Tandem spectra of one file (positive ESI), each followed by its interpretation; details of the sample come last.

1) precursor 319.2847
(81.0700 | 6) = C6H9+
(85.1011 | 20) = C6H13+
(89.0597 | 100)
(95.0855 | 6) = C7H11+
(107.0489 | 7)
(107.0853 | 5) = C8H11+
(133.0856 | 15)
(147.1169 | 4) = C11H15+
(151.0963 | 20) = C6H15O4+
(163.1114 | 7)
Interpretation: [M+H]+ of C18H38O4; probably Triethylene Glycol Monododecyl Ether, CCCCCCCCCCCCOCCOCCOCCO or a near isomer. Class: Organooxygen compounds. (p = 0.85). tR 6.7 min.
Possible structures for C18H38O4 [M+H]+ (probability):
Triethylene Glycol Monododecyl Ether, CCCCCCCCCCCCOCCOCCOCCO: 0.44
other: 0.56

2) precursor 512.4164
(85.1012 | 19) = C6H13+
(87.0442 | 3)
(89.0597 | 100) = C4H9O2+
(117.0907 | 4)
(133.0858 | 42) = C6H13O3+
(177.1120 | 14) = C8H17O4+
(257.2475 | 6) = C16H33O2+
(301.2739 | 4)
(327.2015 | 8) = C14H31O8+
(495.3884 | 15) = C26H55O8+
Interpretation: [M+NH4]+ of C26H54O8; probably Dodecylheptaglycol, CCCCCCCCCCCCOCCOCCOCCOCCOCCOCCOCCO or a near isomer. Class: Organooxygen compounds. (p = 0.70). tR 6.6 min.
Possible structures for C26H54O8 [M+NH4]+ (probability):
Dodecylheptaglycol, CCCCCCCCCCCCOCCOCCOCCOCCOCCOCCOCCO: 0.70
other: 0.30

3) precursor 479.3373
(81.0700 | 11) = C6H9+
(93.0700 | 5) = C7H9+
(95.0857 | 10) = C7H11+
(107.0850 | 10) = C8H11+
(109.1012 | 7) = C8H13+
(121.1015 | 6) = C9H13+
(123.1171 | 5) = C9H15+
(133.1015 | 7) = C10H13+
(149.1329 | 6) = C11H17+
(479.3359 | 100) = precursor
Interpretation: Ion formula probably C28H47O6+. (p = 0.82). tR 6.6 min.

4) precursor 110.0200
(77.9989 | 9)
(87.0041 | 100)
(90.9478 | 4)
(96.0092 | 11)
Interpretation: Reads as magnesium adduct ion (MgC2H4N3O+). (p = 0.92). tR 6.8 min.

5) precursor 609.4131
(95.0856 | 12) = C7H11+
(105.0701 | 9) = C8H9+
(107.0854 | 14) = C8H11+
(119.0856 | 14) = C9H11+
(121.1009 | 14) = C9H13+
(133.1013 | 11) = C10H13+
(147.1172 | 9) = C11H15+
(435.3248 | 11) = C30H43O2+
(591.4032 | 22) = C38H55O5+
(609.4144 | 100) = precursor
Interpretation: Ion formula probably C38H57O6+. (p = 0.64). tR 6.5 min.

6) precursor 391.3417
(85.1012 | 28) = C6H13+
(89.0596 | 100)
(95.0853 | 4)
(107.0701 | 7) = C4H11O3+
(107.0852 | 4)
(133.0856 | 37)
(149.0232 | 41)
(177.1122 | 5)
(195.1225 | 17) = C8H19O5+
(391.3408 | 7) = precursor
Interpretation: Tentatively 2-[2-[2-(2-tetradecoxyethoxy)ethoxy]ethoxy]ethanol, CCCCCCCCCCCCCCOCCOCCOCCOCCO or a related isomer (C22H46O5, [M+H]+). (p = 0.70). tR 6.9 min.
Possible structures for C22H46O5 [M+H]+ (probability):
2-[2-[2-(2-tetradecoxyethoxy)ethoxy]ethoxy]ethanol, CCCCCCCCCCCCCCOCCOCCOCCOCCO: 0.70
other: 0.30

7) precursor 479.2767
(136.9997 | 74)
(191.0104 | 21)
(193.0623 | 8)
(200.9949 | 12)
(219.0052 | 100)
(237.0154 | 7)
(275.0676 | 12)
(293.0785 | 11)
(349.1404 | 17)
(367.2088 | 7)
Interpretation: Formula candidates: C23H44O8P+ 0.52. If right, neutral C23H43O8P, [M+H]+. Under C23H44O8P+: main product ions: 349.1404 C15H26O7P+, 293.0785 C11H18O7P+, 237.0154 C7H10O7P+, 219.0052 C7H8O6P+, 200.9949 C7H6O5P+, 193.0623 C7H14O4P+, 191.0104 C6H8O5P+, 136.9997 C3H6O4P+. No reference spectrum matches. tR 6.7 min.

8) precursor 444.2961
(81.0698 | 16) = C6H9+
(85.1012 | 16) = C6H13+
(89.0597 | 100) = C4H9O2+
(93.0698 | 14) = C7H9+
(95.0854 | 16) = C7H11+
(107.0853 | 17) = C8H11+
(109.1010 | 14) = C8H13+
(133.0858 | 13) = C6H13O3+
(151.0965 | 65) = C6H15O4+
(347.3150 | 48) = C20H43O4+
Interpretation: Ion formula probably C20H46NO7S+. This scan alone may not settle the call. (p = 0.73). tR 6.8 min.
Possible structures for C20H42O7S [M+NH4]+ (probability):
2-[2-(2-tetradecoxyethoxy)ethoxy]ethyl hydrogen sulfate, CCCCCCCCCCCCCCOCCOCCOCCOS(=O)(=O)O: 0.44
other: 0.56

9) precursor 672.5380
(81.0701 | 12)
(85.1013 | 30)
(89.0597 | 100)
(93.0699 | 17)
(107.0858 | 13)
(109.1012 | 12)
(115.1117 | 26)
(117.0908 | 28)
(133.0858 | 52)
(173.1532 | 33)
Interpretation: By mass alone: 109.1012 C8H13+, 107.0858 C8H11+, 93.0699 C7H9+, 89.0597 C4H9O2+, 85.1013 C6H13+, 81.0701 C6H9+. Often a marker: 89.0597 (polyethylene glycol unit); isomers are possible. Formula candidates: C38H74NO8+ 0.37. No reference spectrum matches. tR 6.8 min.

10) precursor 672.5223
(85.1012 | 26) = C6H13+
(87.0440 | 12) = C4H7O2+
(89.0597 | 100) = C4H9O2+
(93.0700 | 12) = C7H9+
(115.1116 | 23) = C7H15O+
(117.0910 | 30) = C6H13O2+
(125.0961 | 12)
(133.0858 | 43) = C6H13O3+
(173.1538 | 27) = C10H21O2+
(177.1117 | 14) = C8H17O4+
Interpretation: Ion C34H74NO11+, likely [M+NH4]+ of C34H70O11; structure open. Class: Organooxygen compounds. This scan alone may not settle the call. (p = 0.80). tR 6.8 min.

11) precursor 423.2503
(134.9839 | 3)
(152.9946 | 28) = C3H6O5P+
(162.9789 | 26) = C4H4O5P+
(180.9894 | 100) = C4H6O6P+
(198.9999 | 5) = C4H8O7P+
(237.0521 | 10) = C8H14O6P+
(255.0628 | 1)
(293.1146 | 2)
(311.1249 | 3)
(367.1877 | 1)
Interpretation: [M+H]+ of C20H39O7P; best candidate, uncertain: dibutyl 2-dibutoxyphosphorylbutanedioate, CCCCOC(=O)CC(C(=O)OCCCC)P(=O)(OCCCC)OCCCC. Class: Organic phosphonic acids and derivatives. (p = 0.63). tR 6.7 min.
Possible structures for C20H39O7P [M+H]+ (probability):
dibutyl 2-dibutoxyphosphorylbutanedioate, CCCCOC(=O)CC(C(=O)OCCCC)P(=O)(OCCCC)OCCCC: 0.63
other: 0.37

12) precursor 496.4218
(81.0700 | 6) = C6H9+
(83.0855 | 7) = C6H11+
(85.1012 | 34) = C6H13+
(89.0597 | 100)
(95.0856 | 5) = C7H11+
(133.0859 | 55)
(177.1121 | 15)
(195.1230 | 4) = C8H19O5+
(283.1747 | 29) = C12H27O7+
(479.3942 | 36) = C26H55O7+
Interpretation: Ion C26H58NO7+, likely [M+NH4]+ of C26H54O7; structure open. Class: Organooxygen compounds. This scan alone may not settle the call. (p = 0.91). tR 6.8 min.
Possible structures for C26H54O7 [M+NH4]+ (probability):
3,6,9,12,15,18-Hexaoxadotriacontan-1-ol, CCCCCCCCCCCCCCOCCOCCOCCOCCOCCOCCO: 0.37
other: 0.63

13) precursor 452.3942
(83.0857 | 6) = C6H11+
(85.1012 | 45) = C6H13+
(89.0597 | 100)
(95.0854 | 7) = C7H11+
(133.0858 | 78)
(151.0969 | 7) = C6H15O4+
(177.1122 | 13)
(239.1487 | 46) = C10H23O6+
(279.1231 | 6)
(435.3675 | 46) = C24H51O6+
Interpretation: Tentatively CCCCCCCCCCCCCCOCCOCCOCCOCCOCCO or a related isomer (C24H50O6, [M+NH4]+). Class: Organooxygen compounds. (p = 0.53). tR 6.8 min.
Possible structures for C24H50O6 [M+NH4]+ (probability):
CCCCCCCCCCCCCCOCCOCCOCCOCCOCCO: 0.53
other: 0.47

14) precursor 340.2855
(81.0699 | 9) = C6H9+
(83.0855 | 13) = C6H11+
(95.0854 | 12) = C7H11+
(97.1012 | 9) = C7H13+
(142.1588 | 13) = C9H20N+
(263.2367 | 8) = C18H31O+
(280.2633 | 47) = C18H34NO+
(294.2142 | 44)
(298.2737 | 100) = C18H36NO2+
(340.2842 | 78) = precursor
Interpretation: Ion formula probably C20H38NO3+. (p = 0.79). tR 6.8 min.

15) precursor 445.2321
(177.0284 | 5) = C4H11NaO4P+
(179.0676 | 19) = C8H12NaO3+
(259.0340 | 22) = C8H13NaO6P+
(287.1018 | 8) = C11H21NaO5P+
(315.0965 | 25) = C12H21NaO6P+
(333.1074 | 8) = C12H23NaO7P+
(343.1644 | 10) = C15H29NaO5P+
(371.1593 | 5) = C16H29NaO6P+
(389.1699 | 23) = C16H31NaO7P+
(445.2324 | 100) = precursor
Interpretation: [M+Na]+ of C20H39O7P; best candidate, uncertain: dibutyl 2-dibutoxyphosphorylbutanedioate, CCCCOC(=O)CC(C(=O)OCCCC)P(=O)(OCCCC)OCCCC. Class: Organic phosphonic acids and derivatives. (p = 0.53). tR 6.8 min.
Possible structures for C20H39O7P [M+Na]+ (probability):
dibutyl 2-dibutoxyphosphorylbutanedioate, CCCCOC(=O)CC(C(=O)OCCCC)P(=O)(OCCCC)OCCCC: 0.53
CC(C)COC(=O)CC(C(=O)OCC(C)C)P(=O)(OCC(C)C)OCC(C)C (in silico): 0.06
other: 0.41

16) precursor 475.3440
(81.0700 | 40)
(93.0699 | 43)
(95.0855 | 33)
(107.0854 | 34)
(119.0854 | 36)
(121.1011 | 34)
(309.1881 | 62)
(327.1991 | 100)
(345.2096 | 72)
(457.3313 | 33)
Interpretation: By mass alone: 121.1011 C9H13+, 119.0854 C9H11+, 107.0854 C8H11+, 95.0855 C7H11+, 93.0699 C7H9+, 81.0700 C6H9+. Formula candidates: C26H51O5S+ 0.20. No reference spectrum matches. tR 6.6 min.

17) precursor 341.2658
(81.0699 | 11) = C6H9+
(83.0857 | 10) = C6H11+
(85.1013 | 21) = C6H13+
(95.0854 | 35) = C7H11+
(97.1012 | 9) = C7H13+
(109.1011 | 45) = C8H13+
(113.0961 | 15) = C7H13O+
(281.2669 | 10)
(299.2770 | 26)
(341.2650 | 100) = precursor
Interpretation: [M+Na]+ of C18H38O4; probably Triethylene Glycol Monododecyl Ether, CCCCCCCCCCCCOCCOCCOCCO or a near isomer. Class: Organooxygen compounds. Another ion of the same compound would help confirm this. (p = 0.74). tR 6.7 min.

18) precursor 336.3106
(85.1012 | 24) = C6H13+
(89.0597 | 100)
(95.0859 | 10) = C7H11+
(107.0699 | 7) = C4H11O3+
(107.0854 | 7) = C8H11+
(133.0859 | 21)
(151.0966 | 57) = C6H15O4+
(319.2842 | 25) = C18H39O4+
(322.1788 | 7)
Interpretation: [M+NH4]+ of C18H38O4; probably Triethylene Glycol Monododecyl Ether, CCCCCCCCCCCCOCCOCCOCCO or a near isomer. Class: Organooxygen compounds. (p = 0.72). tR 6.6 min.
Possible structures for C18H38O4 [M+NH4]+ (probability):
Triethylene Glycol Monododecyl Ether, CCCCCCCCCCCCOCCOCCOCCO: 0.72
2-[2-[2-(10-methylundecoxy)ethoxy]ethoxy]ethanol, CC(C)CCCCCCCCCOCCOCCOCCO: 0.06
2-[2-[2-(3-methylundecoxy)ethoxy]ethoxy]ethanol, CCCCCCCCC(C)CCOCCOCCOCCO: 0.05
2-[2-[2-(9-methylundecoxy)ethoxy]ethoxy]ethanol, CCC(C)CCCCCCCCOCCOCCOCCO: 0.04
2-[2-[2-(5-methylundecoxy)ethoxy]ethoxy]ethanol, CCCCCCC(C)CCCCOCCOCCOCCO: 0.03
other: 0.10

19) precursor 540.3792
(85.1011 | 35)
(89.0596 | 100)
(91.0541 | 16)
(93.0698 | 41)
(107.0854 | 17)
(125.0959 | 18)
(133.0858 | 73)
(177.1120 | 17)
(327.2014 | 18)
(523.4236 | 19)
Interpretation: By mass alone: 107.0854 C8H11+, 93.0698 C7H9+, 91.0541 C7H7+, 89.0596 C4H9O2+, 85.1011 C6H13+. Often a marker: 91.0541 (benzyl or tropylium), 89.0596 (polyethylene glycol unit); isomers are possible. No confident formula. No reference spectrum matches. tR 6.7 min.

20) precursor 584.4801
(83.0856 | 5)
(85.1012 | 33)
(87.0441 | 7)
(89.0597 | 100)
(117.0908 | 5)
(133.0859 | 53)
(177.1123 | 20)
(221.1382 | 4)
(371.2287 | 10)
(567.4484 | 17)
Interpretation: By mass alone: 89.0597 C4H9O2+, 87.0441 C4H7O2+, 85.1012 C6H13+, 83.0856 C6H11+. Often a marker: 89.0597 (polyethylene glycol unit); isomers are possible. No confident formula. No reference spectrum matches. tR 6.7 min.

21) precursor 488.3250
(85.1013 | 17) = C6H13+
(89.0597 | 100) = C4H9O2+
(107.0702 | 4) = C4H11O3+
(133.0858 | 38) = C6H13O3+
(151.0963 | 5) = C6H15O4+
(177.1121 | 9) = C8H17O4+
(195.1225 | 33) = C8H19O5+
(376.1754 | 5)
(391.3414 | 89) = C22H47O5+
(470.3313 | 4)
Interpretation: [M+NH4]+ of C22H46O8S; probably CCCCCCCCCCCCCCOCCOCCOCCOCCOS(=O)(=O)O or a near isomer. Class: Organic sulfuric acids and derivatives. (p = 0.74). tR 6.9 min.
Possible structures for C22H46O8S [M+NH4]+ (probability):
CCCCCCCCCCCCCCOCCOCCOCCOCCOS(=O)(=O)O: 0.74
other: 0.26

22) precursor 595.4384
(81.0699 | 13) = C6H9+
(95.0854 | 17) = C7H11+
(105.0696 | 18) = C8H9+
(107.0856 | 21) = C8H11+
(119.0854 | 14) = C9H11+
(121.1010 | 13) = C9H13+
(155.1427 | 12) = C10H19O+
(435.3249 | 19) = C30H43O2+
(577.4259 | 32) = C38H57O4+
(595.4390 | 100) = precursor
Interpretation: Ion formula probably C38H59O5+. This scan alone may not settle the call. (p = 0.66). tR 6.7 min.

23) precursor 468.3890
(85.1012 | 15) = C6H13+
(87.0441 | 3)
(89.0597 | 100)
(97.1012 | 3)
(133.0858 | 40)
(177.1118 | 11)
(195.1224 | 3)
(257.2469 | 5) = C16H33O2+
(283.1750 | 9) = C12H27O7+
(451.3624 | 18) = C24H51O7+
Interpretation: Ion C24H54NO7+, likely [M+NH4]+ of C24H50O7; structure open. Class: Organooxygen compounds. (p = 0.82). tR 6.6 min.
Possible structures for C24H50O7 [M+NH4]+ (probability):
Hexaethylene glycol monododecyl ether, CCCCCCCCCCCCOCCOCCOCCOCCOCCOCCO: 0.38
CCCCCCCCCCC(C)OCCOCCOCCOCCOCCOCCO (in silico): 0.05
other: 0.57

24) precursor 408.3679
(85.1012 | 37) = C6H13+
(89.0597 | 100)
(107.0701 | 9) = C4H11O3+
(133.0858 | 36)
(142.9385 | 8)
(151.0965 | 6) = C6H15O4+
(177.1124 | 5)
(195.1225 | 31) = C8H19O5+
(367.1891 | 10)
(391.3418 | 36) = C22H47O5+
Interpretation: Tentatively 2-[2-[2-(2-tetradecoxyethoxy)ethoxy]ethoxy]ethanol, CCCCCCCCCCCCCCOCCOCCOCCOCCO or a related isomer (C22H46O5, [M+NH4]+). (p = 0.68). tR 6.9 min.
Possible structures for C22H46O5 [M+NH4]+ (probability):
2-[2-[2-(2-tetradecoxyethoxy)ethoxy]ethoxy]ethanol, CCCCCCCCCCCCCCOCCOCCOCCOCCO: 0.68
other: 0.32

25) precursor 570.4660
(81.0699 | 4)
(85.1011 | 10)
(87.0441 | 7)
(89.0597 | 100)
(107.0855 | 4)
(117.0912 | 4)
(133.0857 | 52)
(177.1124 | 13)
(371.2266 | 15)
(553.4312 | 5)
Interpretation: By mass alone: 89.0597 C4H9O2+, 87.0441 C4H7O2+, 85.1011 C6H13+. Often a marker: 89.0597 (polyethylene glycol unit); isomers are possible. No confident formula. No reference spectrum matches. tR 6.8 min.

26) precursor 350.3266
(85.1012 | 54) = C6H13+
(89.0597 | 100)
(133.0857 | 28)
(151.0965 | 80) = C6H15O4+
(281.1793 | 10)
(283.1951 | 8)
(309.1738 | 13)
(327.1845 | 21)
(333.3003 | 35) = C19H41O4+
Interpretation: Tentatively 2-[2-(2-tridecoxyethoxy)ethoxy]ethanol, CCCCCCCCCCCCCOCCOCCOCCO or a related isomer (C19H40O4, [M+NH4]+). Class: Organooxygen compounds. (p = 0.55). tR 6.6 min.
Possible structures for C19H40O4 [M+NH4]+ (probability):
2-[2-(2-tridecoxyethoxy)ethoxy]ethanol, CCCCCCCCCCCCCOCCOCCOCCO: 0.55
other: 0.45

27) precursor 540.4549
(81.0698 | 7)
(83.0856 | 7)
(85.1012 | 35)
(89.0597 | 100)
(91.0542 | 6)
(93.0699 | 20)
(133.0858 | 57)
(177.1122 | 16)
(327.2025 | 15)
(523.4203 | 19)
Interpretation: By mass alone: 93.0699 C7H9+, 91.0542 C7H7+, 89.0597 C4H9O2+, 85.1012 C6H13+, 83.0856 C6H11+, 81.0698 C6H9+. Often a marker: 89.0597 (polyethylene glycol unit); isomers are possible. No confident formula. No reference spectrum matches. tR 6.8 min.

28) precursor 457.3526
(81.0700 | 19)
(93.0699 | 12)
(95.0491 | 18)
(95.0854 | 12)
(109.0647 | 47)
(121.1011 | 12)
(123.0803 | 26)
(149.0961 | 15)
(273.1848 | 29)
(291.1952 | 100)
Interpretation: By mass alone: 121.1011 C9H13+, 95.0854 C7H11+, 93.0699 C7H9+, 81.0700 C6H9+. Formula candidates: C27H45N4O2+ 0.11. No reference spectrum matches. tR 6.5 min.

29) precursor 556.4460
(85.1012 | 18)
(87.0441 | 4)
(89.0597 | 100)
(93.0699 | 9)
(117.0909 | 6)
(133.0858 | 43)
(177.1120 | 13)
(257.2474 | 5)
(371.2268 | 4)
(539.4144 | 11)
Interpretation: By mass alone: 93.0699 C7H9+, 89.0597 C4H9O2+, 85.1012 C6H13+. Often a marker: 89.0597 (polyethylene glycol unit); isomers are possible. No confident formula. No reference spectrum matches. tR 6.6 min.

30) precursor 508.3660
(81.0700 | 63) = C6H9+
(95.0855 | 71) = C7H11+
(109.1010 | 31) = C8H13+
(123.1167 | 30) = C9H15+
(135.1167 | 22) = C10H15+
(137.1323 | 22) = C10H17+
(261.2213 | 24) = C18H29O+
(279.2316 | 100) = C18H31O2+
(343.1934 | 79)
(361.2040 | 59)
Interpretation: Ion C26H54NO6S+, likely [M+NH4]+ of C26H50O6S; structure open. (p = 0.81). tR 6.8 min.

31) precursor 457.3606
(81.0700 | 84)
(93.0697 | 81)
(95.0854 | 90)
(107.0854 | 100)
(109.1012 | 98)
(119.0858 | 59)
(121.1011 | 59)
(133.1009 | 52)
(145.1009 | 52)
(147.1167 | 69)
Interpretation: By mass alone: 147.1167 C11H15+, 145.1009 C11H13+, 133.1009 C10H13+, 121.1011 C9H13+, 119.0858 C9H11+, 109.1012 C8H13+, 107.0854 C8H11+, 95.0854 C7H11+, 93.0697 C7H9+, 81.0700 C6H9+. No confident formula. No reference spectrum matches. tR 6.9 min.

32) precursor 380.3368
(85.1012 | 15) = C6H13+
(89.0597 | 100)
(97.1014 | 3)
(99.1164 | 3)
(107.0702 | 7) = C4H11O3+
(133.0859 | 37)
(151.0963 | 5) = C6H15O4+
(177.1122 | 7)
(195.1225 | 24) = C8H19O5+
(363.3104 | 36) = C20H43O5+
Interpretation: [M+NH4]+ of C20H42O5; probably 3,6,9,12-Tetraoxatetracosan-1-ol, CCCCCCCCCCCCOCCOCCOCCOCCO or a near isomer. Class: Organooxygen compounds. (p = 0.82). tR 6.6 min.
Possible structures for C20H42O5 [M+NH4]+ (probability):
3,6,9,12-Tetraoxatetracosan-1-ol, CCCCCCCCCCCCOCCOCCOCCOCCO: 0.82
2-[2-[2-[2-(3-methylundecoxy)ethoxy]ethoxy]ethoxy]ethanol, CCCCCCCCC(C)CCOCCOCCOCCOCCO: 0.06
other: 0.12

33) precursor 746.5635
(85.1012 | 26) = C6H13+
(87.0441 | 13) = C4H7O2+
(89.0597 | 100) = C4H9O2+
(97.1012 | 3)
(117.0909 | 9) = C6H13O2+
(133.0858 | 50) = C6H13O3+
(177.1119 | 14) = C8H17O4+
(221.1380 | 3)
(729.5357 | 4)
(746.5638 | 5) = precursor
Interpretation: Tentatively CCCCCCCCCCCCCOCCOCCOCCOCCOCCOCCOCCOCCOCCOCCOCCOCCO or a related isomer (C37H76O13, [M+NH4]+). (p = 0.51). tR 6.5 min.
Possible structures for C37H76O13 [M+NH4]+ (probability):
CCCCCCCCCCCCCOCCOCCOCCOCCOCCOCCOCCOCCOCCOCCOCCOCCO: 0.37
CC(C)CCCCCCCCCCOCCOCCOCCOCCOCCOCCOCCOCCOCCOCCOCCOCCO: 0.04
other: 0.59

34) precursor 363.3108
(81.0701 | 5) = C6H9+
(85.1012 | 19) = C6H13+
(89.0597 | 100)
(93.0697 | 4) = C7H9+
(95.0857 | 5) = C7H11+
(109.1013 | 4) = C8H13+
(133.0858 | 29)
(151.0968 | 5) = C6H15O4+
(195.1226 | 13) = C8H19O5+
(345.2411 | 5)
Interpretation: Tentatively 3,6,9,12-Tetraoxatetracosan-1-ol, CCCCCCCCCCCCOCCOCCOCCOCCO or a related isomer (C20H42O5, [M+H]+). Class: Organooxygen compounds. (p = 0.57). tR 6.6 min.
Possible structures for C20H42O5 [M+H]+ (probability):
3,6,9,12-Tetraoxatetracosan-1-ol, CCCCCCCCCCCCOCCOCCOCCOCCO: 0.30
2-[2-[2-[2-(3-methylundecoxy)ethoxy]ethoxy]ethoxy]ethanol, CCCCCCCCC(C)CCOCCOCCOCCOCCO: 0.03
other: 0.67

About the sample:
Organism listed for the study: Homo sapiens
Instrument: Q Exactive
Study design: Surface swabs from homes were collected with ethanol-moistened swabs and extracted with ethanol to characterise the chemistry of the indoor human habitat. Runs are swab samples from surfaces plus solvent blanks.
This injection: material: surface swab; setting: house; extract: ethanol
Dataset: Homechem LCMS data
